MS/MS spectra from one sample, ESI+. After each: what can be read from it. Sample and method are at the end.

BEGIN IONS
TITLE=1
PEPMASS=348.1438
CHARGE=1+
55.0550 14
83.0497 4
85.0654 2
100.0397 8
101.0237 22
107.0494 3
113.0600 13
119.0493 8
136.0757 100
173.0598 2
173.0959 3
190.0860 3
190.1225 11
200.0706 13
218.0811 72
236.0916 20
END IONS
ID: Ion formula probably C18H22NO6+. Eluted at 436 s.
Peak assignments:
- m/z 55.0550 C4H7+
- m/z 83.0497 C5H7O+
- m/z 100.0397 C4H6NO2+
- m/z 101.0237 C4H5O3+
- m/z 113.0600 C6H9O2+
- m/z 119.0493 C8H7O+
- m/z 136.0757 C8H10NO+
- m/z 190.1225 C12H16NO+
- m/z 200.0706 C12H10NO2+
- m/z 218.0811 C12H12NO3+
- m/z 236.0916 C12H14NO4+

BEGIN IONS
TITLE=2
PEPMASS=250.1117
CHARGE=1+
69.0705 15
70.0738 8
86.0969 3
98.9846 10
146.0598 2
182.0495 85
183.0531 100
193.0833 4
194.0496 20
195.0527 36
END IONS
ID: Composition C11H16N5S+; not identified further. This scan alone may not settle the call. Much of the strong signal is not assigned to this ion. Eluted at 433 s.

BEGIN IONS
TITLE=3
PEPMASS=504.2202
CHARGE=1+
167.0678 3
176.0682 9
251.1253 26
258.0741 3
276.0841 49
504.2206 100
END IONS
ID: Candidate ion formulas, none certain: C24H35NNaO9+, score 0.72. The first would be C24H35NO9 as [M+Na]+. If C24H35NNaO9+: assigned ions: 276.0841 C12H15NNaO5+, 258.0741 C12H13NNaO4+, 251.1253 C12H20NaO4+, 176.0682 C8H11NNaO2+, 167.0678 C7H12NaO3+. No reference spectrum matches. Eluted at 482 s.

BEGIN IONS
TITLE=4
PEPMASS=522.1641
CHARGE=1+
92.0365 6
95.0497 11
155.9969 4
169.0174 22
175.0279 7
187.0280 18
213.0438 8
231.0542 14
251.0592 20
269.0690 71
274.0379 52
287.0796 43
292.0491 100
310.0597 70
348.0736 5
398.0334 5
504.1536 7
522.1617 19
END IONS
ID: Low-mass fragments fit 95.0497 C6H7O+. Candidate ion formulas, none certain: C21H32NO12S+, score 0.36. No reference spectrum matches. Eluted at 438 s.

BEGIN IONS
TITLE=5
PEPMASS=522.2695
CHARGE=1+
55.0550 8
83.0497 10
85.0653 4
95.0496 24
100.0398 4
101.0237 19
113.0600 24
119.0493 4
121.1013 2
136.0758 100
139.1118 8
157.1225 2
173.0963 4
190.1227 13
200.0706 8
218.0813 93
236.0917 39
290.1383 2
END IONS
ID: Tentatively osas#10, CC(CCCCCCC(=O)O)OC1OC(C)C(OC(=O)CCC(=O)NCC(O)c2ccc(O)cc2)CC1O or a related isomer (C27H41NO10, [M+H-H2O]+). Eluted at 602 s.
Structure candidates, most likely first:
- osas#10, CC(CCCCCCC(=O)O)OC1OC(C)C(OC(=O)CCC(=O)NCC(O)c2ccc(O)cc2)CC1O as [M+H-H2O]+, p=36%
- CC(CCCCCCC(=O)O)OC1OC(C)C(OC(=O)CCC(=O)NC=Cc2ccc(O)cc2)CC1O as [M+H]+ (in silico), p=3%
- other, p=61%
Peak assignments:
- m/z 55.0550 C4H7+
- m/z 83.0497 C5H7O+
- m/z 95.0496 C6H7O+
- m/z 101.0237 C4H5O3+
- m/z 113.0600 C6H9O2+
- m/z 136.0758 C8H10NO+
- m/z 139.1118 C9H15O+
- m/z 173.0963 C12H13O+
- m/z 190.1227 C12H16NO+
- m/z 200.0706 C12H10NO2+
- m/z 218.0813 C12H12NO3+
- m/z 236.0917 C12H14NO4+

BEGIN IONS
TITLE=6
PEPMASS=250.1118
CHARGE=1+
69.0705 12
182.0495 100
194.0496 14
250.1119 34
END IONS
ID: Likely N-(3-methylbut-2-enyl)-2-methylsulfanyl-7H-purin-6-amine, CSc1nc(NCC=C(C)C)c2[nH]cnc2n1 (C11H15N5S, [M+H]+). Eluted at 623 s.
Structure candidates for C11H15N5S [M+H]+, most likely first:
- N-(3-methylbut-2-enyl)-2-methylsulfanyl-7H-purin-6-amine, CSc1nc(NCC=C(C)C)c2[nH]cnc2n1, p=74%
- other, p=26%
Peak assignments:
- m/z 69.0705 C5H9+
- m/z 182.0495 C6H8N5S+
- m/z 194.0496 C7H8N5S+
- m/z 250.1119 C11H16N5S+ precursor

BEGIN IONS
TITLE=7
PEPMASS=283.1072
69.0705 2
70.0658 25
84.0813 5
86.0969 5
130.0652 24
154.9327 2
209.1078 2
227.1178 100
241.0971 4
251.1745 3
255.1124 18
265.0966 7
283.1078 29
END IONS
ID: Neutral losses: CO to 255.1124. Candidate ion formulas, none certain: C16H15N2O3+, score 0.89. The first would be C16H14N2O3 as [M+H]+. If C16H15N2O3+: peaks explained: 241.0971 C14H13N2O2+, 227.1178 C14H15N2O+, 130.0652 C9H8N+, 70.0658 C4H8N+. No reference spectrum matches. Eluted at 512 s.

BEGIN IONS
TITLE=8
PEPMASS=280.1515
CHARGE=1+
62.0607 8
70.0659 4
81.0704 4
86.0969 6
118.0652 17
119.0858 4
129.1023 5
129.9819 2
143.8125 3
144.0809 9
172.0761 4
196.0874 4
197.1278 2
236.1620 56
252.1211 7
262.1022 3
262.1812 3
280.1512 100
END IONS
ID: Ion formula probably C13H23NNaO4+. Eluted at 468 s.
Structure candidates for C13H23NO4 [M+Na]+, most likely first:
- CC(=O)NC1C(C)OC2COC(C)(C)OC2C1C, p=12%
- other, p=88%
Peak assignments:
- m/z 62.0607 C2H8NO+
- m/z 70.0659 C4H8N+
- m/z 81.0704 C6H9+
- m/z 86.0969 C5H12N+
- m/z 118.0652 C8H8N+
- m/z 119.0858 C9H11+
- m/z 144.0809 C10H10N+
- m/z 236.1620 C12H23NNaO2+
- m/z 252.1211 C11H19NNaO4+
- m/z 280.1512 C13H23NNaO4+ precursor

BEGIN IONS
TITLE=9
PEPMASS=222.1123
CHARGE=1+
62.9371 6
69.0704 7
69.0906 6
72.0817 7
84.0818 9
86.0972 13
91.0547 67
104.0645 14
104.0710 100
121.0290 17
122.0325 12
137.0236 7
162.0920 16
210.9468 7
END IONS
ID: [M+H]+ of C12H15NO3; best candidate, uncertain: ethyl 2-[(2-phenylacetyl)amino]acetate, CCOC(=O)CNC(=O)Cc1ccccc1. Eluted at 507 s.
Structure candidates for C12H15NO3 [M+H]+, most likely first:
- ethyl 2-[(2-phenylacetyl)amino]acetate, CCOC(=O)CNC(=O)Cc1ccccc1, p=67%
- other, p=33%
Peak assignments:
- m/z 69.0704 C5H9+
- m/z 72.0817 C4H10N+
- m/z 84.0818 C5H10N+
- m/z 86.0972 C5H12N+
- m/z 91.0547 C7H7+
- m/z 104.0710 C4H10NO2+
- m/z 121.0290 C7H5O2+
- m/z 137.0236 C7H5O3+
- m/z 162.0920 C10H12NO+

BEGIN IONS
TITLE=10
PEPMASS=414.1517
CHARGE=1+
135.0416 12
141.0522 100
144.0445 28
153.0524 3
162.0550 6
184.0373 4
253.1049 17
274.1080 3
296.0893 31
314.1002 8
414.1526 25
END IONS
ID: Candidate ion formulas, none certain: C20H25NNaO7+, score 0.46. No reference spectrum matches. Eluted at 599 s.

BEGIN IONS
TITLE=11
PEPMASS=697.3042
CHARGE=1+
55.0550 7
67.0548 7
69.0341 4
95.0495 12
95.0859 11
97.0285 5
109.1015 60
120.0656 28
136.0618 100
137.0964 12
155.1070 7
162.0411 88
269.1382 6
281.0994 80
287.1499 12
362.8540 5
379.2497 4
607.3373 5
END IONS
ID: Low-mass fragments fit 162.0411 C6H4N5O+, 155.1070 C9H15O2+, 137.0964 C9H13O+, 136.0618 C5H6N5+, 120.0656 C4H10NO3+, 109.1015 C8H13+, 95.0859 C7H11+, 95.0495 C6H7O+, 67.0548 C5H7+, 55.0550 C4H7+. Often a marker: 136.0618 (protonated adenine); isomers are possible. Formula: undetermined. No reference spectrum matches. Eluted at 539 s.

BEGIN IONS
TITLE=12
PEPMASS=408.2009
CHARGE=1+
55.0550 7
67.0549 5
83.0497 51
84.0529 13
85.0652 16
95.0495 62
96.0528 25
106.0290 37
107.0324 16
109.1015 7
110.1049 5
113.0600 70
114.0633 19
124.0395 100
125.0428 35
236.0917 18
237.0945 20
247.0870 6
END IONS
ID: Low-mass fragments fit 124.0395 C6H6NO2+, 113.0600 C6H9O2+, 109.1015 C8H13+, 95.0495 C6H7O+, 85.0652 C5H9O+, 83.0497 C5H7O+, 67.0549 C5H7+, 55.0550 C4H7+. Formula: undetermined. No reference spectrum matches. Eluted at 640 s.

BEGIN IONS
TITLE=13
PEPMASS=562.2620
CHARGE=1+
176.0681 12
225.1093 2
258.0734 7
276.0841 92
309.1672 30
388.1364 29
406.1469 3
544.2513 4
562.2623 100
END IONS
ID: [M+Na]+ of C27H41NO10; best candidate, uncertain: osas#10, CC(CCCCCCC(=O)O)OC1OC(C)C(OC(=O)CCC(=O)NCC(O)c2ccc(O)cc2)CC1O. Eluted at 602 s.
Structure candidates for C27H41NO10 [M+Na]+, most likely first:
- osas#10, CC(CCCCCCC(=O)O)OC1OC(C)C(OC(=O)CCC(=O)NCC(O)c2ccc(O)cc2)CC1O, p=55%
- other, p=45%
Peak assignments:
- m/z 176.0681 C8H11NNaO2+
- m/z 258.0734 C12H13NNaO4+
- m/z 276.0841 C12H15NNaO5+
- m/z 309.1672 C15H26NaO5+
- m/z 388.1364 C18H23NNaO7+
- m/z 544.2513 C27H39NNaO9+
- m/z 562.2623 C27H41NNaO10+ precursor

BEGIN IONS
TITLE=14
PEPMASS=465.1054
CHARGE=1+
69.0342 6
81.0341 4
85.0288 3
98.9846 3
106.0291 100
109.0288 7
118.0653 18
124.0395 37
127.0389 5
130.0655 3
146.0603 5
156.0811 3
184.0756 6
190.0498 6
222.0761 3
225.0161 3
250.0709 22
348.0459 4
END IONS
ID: Low-mass fragments fit 127.0389 C6H7O3+, 124.0395 C6H6NO2+, 118.0653 C8H8N+, 109.0288 C6H5O2+, 69.0342 C4H5O+. Candidate ion formulas, none certain: C25H18N2NaO6+, score 0.13. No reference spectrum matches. Eluted at 455 s.

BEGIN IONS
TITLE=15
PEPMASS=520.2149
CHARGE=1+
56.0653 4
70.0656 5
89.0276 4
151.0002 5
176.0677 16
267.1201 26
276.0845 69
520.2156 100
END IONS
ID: Low-mass fragments fit 70.0656 C4H8N+. Candidate ion formulas, none certain: C24H35NNaO10+, score 0.46. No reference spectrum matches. Eluted at 521 s.

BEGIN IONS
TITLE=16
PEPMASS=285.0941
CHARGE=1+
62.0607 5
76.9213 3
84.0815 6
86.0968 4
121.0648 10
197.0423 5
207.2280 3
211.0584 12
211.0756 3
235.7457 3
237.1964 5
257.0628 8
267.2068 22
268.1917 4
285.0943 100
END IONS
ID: Neutral losses: C2H4 to 257.0628. Low-mass fragments fit 121.0648 C8H9O+, 84.0815 C5H10N+, 62.0607 C2H8NO+. Often a marker: 84.0815 (lysine or pipecolate immonium); isomers are possible. Formula: undetermined. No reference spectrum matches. Eluted at 522 s.

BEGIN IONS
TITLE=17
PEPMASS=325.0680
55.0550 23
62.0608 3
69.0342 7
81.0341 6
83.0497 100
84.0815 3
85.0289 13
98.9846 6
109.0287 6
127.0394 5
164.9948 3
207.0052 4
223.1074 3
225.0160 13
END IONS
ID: Low-mass fragments fit 109.0287 C6H5O2+, 85.0289 C4H5O2+, 83.0497 C5H7O+, 81.0341 C5H5O+, 69.0342 C4H5O+. Candidate ion formulas, none certain: C16H14NaO6+, score 0.17. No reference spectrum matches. Eluted at 569 s.

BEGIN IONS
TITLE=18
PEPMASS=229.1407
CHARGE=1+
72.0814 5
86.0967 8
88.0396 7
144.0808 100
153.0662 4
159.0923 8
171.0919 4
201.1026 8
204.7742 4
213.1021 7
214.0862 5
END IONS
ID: Formula: undetermined. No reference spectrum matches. Eluted at 441 s.

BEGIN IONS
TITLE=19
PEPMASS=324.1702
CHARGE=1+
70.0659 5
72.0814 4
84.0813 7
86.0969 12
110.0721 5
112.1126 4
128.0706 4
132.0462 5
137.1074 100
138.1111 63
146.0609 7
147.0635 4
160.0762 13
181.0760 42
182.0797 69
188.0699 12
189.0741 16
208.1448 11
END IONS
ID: Low-mass fragments fit 137.1074 C8H13N2+, 86.0969 C5H12N+, 84.0813 C5H10N+, 70.0659 C4H8N+. Formula: undetermined. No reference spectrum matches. Eluted at 454 s.

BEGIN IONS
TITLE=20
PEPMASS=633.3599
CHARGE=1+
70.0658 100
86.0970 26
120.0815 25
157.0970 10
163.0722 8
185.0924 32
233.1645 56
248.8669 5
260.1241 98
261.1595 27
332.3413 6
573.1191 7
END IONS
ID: Ion formula probably C31H49N6O8+. This spectrum alone may not be enough to confirm it. Eluted at 486 s.
Peak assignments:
- m/z 70.0658 C4H8N+
- m/z 86.0970 C5H12N+
- m/z 120.0815 C8H10N+
- m/z 157.0970 C7H13N2O2+
- m/z 185.0924 C8H13N2O3+
- m/z 233.1645 C14H21N2O+
- m/z 260.1241 C10H18N3O5+
- m/z 261.1595 C15H21N2O2+

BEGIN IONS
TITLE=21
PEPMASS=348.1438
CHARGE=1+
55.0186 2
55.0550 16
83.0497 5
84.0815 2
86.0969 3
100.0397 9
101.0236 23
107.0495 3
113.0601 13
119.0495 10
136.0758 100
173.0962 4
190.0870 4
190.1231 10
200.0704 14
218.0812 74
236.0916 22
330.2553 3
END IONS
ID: Ion formula probably C18H22NO6+. Eluted at 482 s.
Peak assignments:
- m/z 55.0550 C4H7+
- m/z 83.0497 C5H7O+
- m/z 100.0397 C4H6NO2+
- m/z 101.0236 C4H5O3+
- m/z 113.0601 C6H9O2+
- m/z 119.0495 C8H7O+
- m/z 136.0758 C8H10NO+
- m/z 173.0962 C12H13O+
- m/z 190.0870 C11H12NO2+
- m/z 190.1231 C12H16NO+
- m/z 200.0704 C12H10NO2+
- m/z 218.0812 C12H12NO3+
- m/z 236.0916 C12H14NO4+

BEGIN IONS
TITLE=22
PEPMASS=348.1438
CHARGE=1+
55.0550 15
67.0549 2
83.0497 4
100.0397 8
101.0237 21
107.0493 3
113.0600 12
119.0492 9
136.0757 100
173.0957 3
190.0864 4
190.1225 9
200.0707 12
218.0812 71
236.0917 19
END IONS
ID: Ion formula probably C18H22NO6+. Eluted at 602 s.
Peak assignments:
- m/z 55.0550 C4H7+
- m/z 83.0497 C5H7O+
- m/z 100.0397 C4H6NO2+
- m/z 101.0237 C4H5O3+
- m/z 113.0600 C6H9O2+
- m/z 119.0492 C8H7O+
- m/z 136.0757 C8H10NO+
- m/z 190.1225 C12H16NO+
- m/z 200.0707 C12H10NO2+
- m/z 218.0812 C12H12NO3+
- m/z 236.0917 C12H14NO4+

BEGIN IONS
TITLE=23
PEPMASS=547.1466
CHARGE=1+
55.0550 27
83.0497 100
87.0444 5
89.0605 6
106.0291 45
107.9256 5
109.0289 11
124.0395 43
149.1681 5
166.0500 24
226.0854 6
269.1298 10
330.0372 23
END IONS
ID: Tentatively CC=C(C)C(=O)OC1C(OP(=O)(O)O)C(O)C(COC(=O)c2cccnc2)OC1n1ccc2ccccc21 or a related isomer (C25H27N2O10P, [M+H]+). Eluted at 638 s.
Structure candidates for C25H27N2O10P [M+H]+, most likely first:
- CC=C(C)C(=O)OC1C(OP(=O)(O)O)C(O)C(COC(=O)c2cccnc2)OC1n1ccc2ccccc21, p=25%
- CC=C(C)C(=O)OCC1OC(n2ccc3ccccc32)C(OC(=O)c2cccnc2)C(OP(=O)(O)O)C1O, p=10%
- other, p=65%
Peak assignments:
- m/z 55.0550 C4H7+
- m/z 83.0497 C5H7O+
- m/z 87.0444 C4H7O2+
- m/z 89.0605 C4H9O2+
- m/z 106.0291 C6H4NO+
- m/z 109.0289 C6H5O2+
- m/z 124.0395 C6H6NO2+
- m/z 166.0500 C8H8NO3+
- m/z 330.0372 C12H13NO8P+

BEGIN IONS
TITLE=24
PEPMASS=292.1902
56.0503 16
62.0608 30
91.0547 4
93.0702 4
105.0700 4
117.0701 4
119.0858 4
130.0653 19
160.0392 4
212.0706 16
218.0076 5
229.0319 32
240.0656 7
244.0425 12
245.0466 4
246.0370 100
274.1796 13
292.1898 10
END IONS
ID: Ion formula probably C17H26NO3+. Much of the strong signal is not assigned to this ion. Eluted at 631 s.

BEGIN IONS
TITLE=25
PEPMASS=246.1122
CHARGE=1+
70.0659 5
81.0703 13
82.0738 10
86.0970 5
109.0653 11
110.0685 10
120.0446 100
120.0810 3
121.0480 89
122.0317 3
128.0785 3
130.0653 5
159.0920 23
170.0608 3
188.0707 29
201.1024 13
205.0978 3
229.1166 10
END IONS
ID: Ion formula probably C14H16NO3+. Eluted at 448 s.
Peak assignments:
- m/z 70.0659 C4H8N+
- m/z 81.0703 C6H9+
- m/z 109.0653 C7H9O+
- m/z 120.0446 C7H6NO+
- m/z 130.0653 C9H8N+
- m/z 188.0707 C11H10NO2+

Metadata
Species: Caenorhabditis elegans
Instrument: Q Exactive HF
Study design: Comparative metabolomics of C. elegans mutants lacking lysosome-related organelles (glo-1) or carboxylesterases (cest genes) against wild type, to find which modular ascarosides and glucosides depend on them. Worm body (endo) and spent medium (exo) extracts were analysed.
Sample: genotype: wild type (N2); material: spent medium (exo-metabolome); method: MS2 acquisition: inc1
Data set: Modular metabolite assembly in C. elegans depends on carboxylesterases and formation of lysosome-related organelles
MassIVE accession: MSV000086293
